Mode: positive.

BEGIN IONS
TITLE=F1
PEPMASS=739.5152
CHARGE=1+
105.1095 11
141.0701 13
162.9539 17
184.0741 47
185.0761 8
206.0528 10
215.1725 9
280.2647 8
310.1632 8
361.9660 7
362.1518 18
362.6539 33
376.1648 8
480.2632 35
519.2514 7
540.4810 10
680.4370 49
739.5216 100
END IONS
Low-mass fragments fit 141.0701 C11H9+.

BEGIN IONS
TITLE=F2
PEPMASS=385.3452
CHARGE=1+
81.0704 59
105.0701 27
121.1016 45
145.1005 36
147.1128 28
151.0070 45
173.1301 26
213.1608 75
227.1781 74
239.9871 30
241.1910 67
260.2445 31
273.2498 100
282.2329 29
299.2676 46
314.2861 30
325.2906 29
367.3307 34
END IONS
Tentative composition C27H45O+. Some main peaks are unassigned, so the spectrum may be mixed.

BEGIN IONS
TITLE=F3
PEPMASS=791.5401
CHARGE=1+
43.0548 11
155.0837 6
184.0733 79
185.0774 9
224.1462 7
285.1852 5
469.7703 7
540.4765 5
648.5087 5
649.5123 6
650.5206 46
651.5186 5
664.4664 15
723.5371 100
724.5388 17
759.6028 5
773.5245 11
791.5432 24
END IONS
Precursor loses C2H8NO4P to 650.5206. Low-mass fragments fit 43.0548 C3H7+.

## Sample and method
Sample origin: Homo sapiens
MS platform: 6545 Q-TOF LC/MS
Title: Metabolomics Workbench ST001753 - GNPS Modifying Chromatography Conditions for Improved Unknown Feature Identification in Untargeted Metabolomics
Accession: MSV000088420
